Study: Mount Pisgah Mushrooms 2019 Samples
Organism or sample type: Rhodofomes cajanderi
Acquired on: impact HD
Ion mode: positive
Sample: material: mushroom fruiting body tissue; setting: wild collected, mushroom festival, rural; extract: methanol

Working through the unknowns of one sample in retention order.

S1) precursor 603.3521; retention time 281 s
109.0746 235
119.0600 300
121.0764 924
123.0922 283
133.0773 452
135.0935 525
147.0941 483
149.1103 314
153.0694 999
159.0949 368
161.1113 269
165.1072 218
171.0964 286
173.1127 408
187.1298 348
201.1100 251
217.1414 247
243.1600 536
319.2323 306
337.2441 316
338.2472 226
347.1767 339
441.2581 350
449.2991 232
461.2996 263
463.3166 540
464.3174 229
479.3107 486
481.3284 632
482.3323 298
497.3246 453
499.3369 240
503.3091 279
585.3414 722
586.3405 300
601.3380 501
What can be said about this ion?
Losses from the precursor: H2O to 585.3414. Fragments with one fitting formula: 123.0922 C7H11N2+, 121.0764 C7H9N2+, 119.0600 C7H7N2+.

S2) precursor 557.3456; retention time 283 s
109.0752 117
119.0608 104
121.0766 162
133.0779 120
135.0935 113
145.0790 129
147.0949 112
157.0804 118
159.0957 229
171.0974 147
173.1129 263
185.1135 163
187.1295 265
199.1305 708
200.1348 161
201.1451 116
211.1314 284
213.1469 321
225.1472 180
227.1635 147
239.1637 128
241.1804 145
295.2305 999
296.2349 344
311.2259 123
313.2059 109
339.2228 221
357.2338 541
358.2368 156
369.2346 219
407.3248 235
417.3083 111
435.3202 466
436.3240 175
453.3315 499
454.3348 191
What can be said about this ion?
Fragments with one fitting formula: 119.0608 C7H7N2+, 109.0752 C6H9N2+.

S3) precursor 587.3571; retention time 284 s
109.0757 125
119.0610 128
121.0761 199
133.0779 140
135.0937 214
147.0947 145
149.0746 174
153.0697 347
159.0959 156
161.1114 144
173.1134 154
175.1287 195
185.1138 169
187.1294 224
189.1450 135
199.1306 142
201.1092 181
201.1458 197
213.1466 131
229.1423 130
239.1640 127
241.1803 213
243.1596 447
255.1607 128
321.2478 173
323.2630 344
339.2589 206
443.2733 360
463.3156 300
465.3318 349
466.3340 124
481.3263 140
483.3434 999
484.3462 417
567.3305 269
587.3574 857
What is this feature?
Fragments with one fitting formula: 121.0761 C7H9N2+, 109.0757 C6H9N2+.

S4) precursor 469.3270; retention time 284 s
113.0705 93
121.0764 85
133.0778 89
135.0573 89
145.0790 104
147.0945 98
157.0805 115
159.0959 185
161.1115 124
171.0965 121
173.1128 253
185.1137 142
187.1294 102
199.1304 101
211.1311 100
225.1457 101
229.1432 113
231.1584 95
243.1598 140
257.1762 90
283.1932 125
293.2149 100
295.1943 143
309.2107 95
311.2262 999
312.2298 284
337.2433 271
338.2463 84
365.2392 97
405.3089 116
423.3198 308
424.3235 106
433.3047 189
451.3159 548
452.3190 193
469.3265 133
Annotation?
Losses from the precursor: H2O to 451.3159, 2 H2O to 433.3047, CH2O2 to 423.3198, CH2O2 + H2O to 405.3089. Fragments with one fitting formula: 121.0764 C7H9N2+, 113.0705 C5H9N2O+.

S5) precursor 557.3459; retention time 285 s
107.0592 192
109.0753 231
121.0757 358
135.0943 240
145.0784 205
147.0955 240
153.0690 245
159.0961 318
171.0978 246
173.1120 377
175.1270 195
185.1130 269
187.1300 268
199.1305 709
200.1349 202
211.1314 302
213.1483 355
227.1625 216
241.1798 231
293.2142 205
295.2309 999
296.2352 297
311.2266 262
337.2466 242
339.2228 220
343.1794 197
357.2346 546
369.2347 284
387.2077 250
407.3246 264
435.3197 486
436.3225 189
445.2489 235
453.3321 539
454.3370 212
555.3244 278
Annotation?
Fragments with one fitting formula: 121.0757 C7H9N2+, 109.0753 C6H9N2+.

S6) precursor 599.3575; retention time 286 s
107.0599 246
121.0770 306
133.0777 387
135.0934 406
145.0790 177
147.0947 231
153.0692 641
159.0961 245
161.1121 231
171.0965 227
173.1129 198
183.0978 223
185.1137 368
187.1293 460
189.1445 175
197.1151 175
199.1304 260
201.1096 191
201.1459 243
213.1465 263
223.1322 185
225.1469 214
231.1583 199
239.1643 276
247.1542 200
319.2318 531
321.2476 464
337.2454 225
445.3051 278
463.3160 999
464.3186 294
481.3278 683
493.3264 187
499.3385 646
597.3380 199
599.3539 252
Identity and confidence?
Fragments with one fitting formula: 107.0599 C6H7N2+.

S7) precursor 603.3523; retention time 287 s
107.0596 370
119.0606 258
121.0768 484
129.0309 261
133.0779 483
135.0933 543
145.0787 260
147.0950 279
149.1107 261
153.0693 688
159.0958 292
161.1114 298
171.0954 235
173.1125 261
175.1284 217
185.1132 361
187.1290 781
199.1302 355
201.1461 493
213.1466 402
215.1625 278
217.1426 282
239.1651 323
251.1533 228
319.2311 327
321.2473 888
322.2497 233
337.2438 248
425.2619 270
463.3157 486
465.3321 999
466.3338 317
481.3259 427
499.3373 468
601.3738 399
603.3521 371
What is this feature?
Fragments with one fitting formula: 119.0606 C7H7N2+, 107.0596 C6H7N2+.

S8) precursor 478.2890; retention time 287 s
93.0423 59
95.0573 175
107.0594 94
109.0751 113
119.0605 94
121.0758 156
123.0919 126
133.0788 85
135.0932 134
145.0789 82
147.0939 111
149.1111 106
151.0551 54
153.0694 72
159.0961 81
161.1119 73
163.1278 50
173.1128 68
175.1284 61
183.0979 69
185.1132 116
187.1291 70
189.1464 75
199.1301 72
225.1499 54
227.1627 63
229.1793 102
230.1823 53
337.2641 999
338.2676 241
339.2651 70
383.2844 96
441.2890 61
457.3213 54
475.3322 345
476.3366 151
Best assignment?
Fragments with one fitting formula: 151.0551 C12H7+, 123.0919 C7H11N2+, 121.0758 C7H9N2+, 119.0605 C7H7N2+.

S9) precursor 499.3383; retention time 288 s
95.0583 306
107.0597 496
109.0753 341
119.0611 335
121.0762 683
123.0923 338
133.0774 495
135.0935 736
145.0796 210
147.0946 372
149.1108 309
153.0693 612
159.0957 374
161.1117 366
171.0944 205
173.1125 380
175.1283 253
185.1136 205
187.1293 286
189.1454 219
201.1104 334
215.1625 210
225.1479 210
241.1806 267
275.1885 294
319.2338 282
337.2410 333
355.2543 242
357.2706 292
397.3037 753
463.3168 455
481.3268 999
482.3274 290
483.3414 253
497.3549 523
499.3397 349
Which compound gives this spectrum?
Losses from the precursor: H2O to 481.3268, 2 H2O to 463.3168. Fragments with one fitting formula: 123.0923 C7H11N2+, 121.0762 C7H9N2+, 109.0753 C6H9N2+, 107.0597 C6H7N2+.

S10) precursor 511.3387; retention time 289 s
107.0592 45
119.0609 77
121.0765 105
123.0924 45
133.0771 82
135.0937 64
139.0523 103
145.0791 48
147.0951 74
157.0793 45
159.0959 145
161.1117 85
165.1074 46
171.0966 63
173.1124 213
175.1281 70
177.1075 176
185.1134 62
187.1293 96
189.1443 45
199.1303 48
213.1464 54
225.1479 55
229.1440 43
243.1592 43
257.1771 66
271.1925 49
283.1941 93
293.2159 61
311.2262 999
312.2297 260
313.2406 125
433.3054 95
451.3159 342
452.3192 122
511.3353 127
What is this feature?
Losses from the precursor: C2H4O2 to 451.3159. Fragments with one fitting formula: 121.0765 C7H9N2+.

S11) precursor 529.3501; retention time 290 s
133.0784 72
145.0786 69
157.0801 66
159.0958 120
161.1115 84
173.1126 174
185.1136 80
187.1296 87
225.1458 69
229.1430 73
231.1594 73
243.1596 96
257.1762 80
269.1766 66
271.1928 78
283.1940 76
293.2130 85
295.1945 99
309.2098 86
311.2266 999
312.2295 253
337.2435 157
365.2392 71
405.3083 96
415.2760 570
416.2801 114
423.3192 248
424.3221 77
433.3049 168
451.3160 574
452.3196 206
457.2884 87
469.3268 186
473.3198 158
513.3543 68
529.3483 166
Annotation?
Losses from the precursor: C2H4O2 to 469.3268.

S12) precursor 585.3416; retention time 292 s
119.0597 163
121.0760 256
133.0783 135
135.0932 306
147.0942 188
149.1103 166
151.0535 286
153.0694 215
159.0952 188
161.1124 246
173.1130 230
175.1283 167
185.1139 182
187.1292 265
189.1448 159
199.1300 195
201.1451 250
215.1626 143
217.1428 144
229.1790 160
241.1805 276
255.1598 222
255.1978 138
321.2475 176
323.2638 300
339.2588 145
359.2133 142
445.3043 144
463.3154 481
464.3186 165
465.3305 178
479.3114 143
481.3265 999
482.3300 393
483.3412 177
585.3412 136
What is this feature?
Fragments with one fitting formula: 121.0760 C7H9N2+, 119.0597 C7H7N2+.

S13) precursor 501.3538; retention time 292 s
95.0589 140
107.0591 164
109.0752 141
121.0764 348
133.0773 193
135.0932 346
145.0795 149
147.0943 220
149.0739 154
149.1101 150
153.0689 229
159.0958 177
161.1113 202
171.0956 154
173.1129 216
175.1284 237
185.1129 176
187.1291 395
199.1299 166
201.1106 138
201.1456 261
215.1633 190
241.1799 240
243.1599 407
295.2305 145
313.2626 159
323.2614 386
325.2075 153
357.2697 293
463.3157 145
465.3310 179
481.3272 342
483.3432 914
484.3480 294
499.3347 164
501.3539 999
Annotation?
Losses from the precursor: H2O to 483.3432, 2 H2O to 465.3310. Fragments with one fitting formula: 121.0764 C7H9N2+, 109.0752 C6H9N2+.

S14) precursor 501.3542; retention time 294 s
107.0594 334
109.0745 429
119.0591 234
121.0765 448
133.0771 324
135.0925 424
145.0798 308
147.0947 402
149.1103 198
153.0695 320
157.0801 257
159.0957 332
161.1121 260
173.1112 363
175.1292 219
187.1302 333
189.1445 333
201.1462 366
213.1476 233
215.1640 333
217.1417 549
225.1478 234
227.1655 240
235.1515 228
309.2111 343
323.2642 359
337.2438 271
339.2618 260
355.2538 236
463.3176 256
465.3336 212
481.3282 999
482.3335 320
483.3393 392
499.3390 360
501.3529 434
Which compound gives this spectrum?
Losses from the precursor: 2 H2O to 465.3336. Fragments with one fitting formula: 121.0765 C7H9N2+.

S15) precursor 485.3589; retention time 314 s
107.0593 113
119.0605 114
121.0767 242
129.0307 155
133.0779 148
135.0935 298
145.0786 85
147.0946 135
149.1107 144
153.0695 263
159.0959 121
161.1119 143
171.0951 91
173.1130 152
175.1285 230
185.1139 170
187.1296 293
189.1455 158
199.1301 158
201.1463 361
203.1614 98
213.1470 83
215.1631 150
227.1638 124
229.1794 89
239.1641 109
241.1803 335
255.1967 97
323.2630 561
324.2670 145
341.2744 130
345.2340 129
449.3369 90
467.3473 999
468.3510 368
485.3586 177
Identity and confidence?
Losses from the precursor: H2O to 467.3473. Fragments with one fitting formula: 119.0605 C7H7N2+.
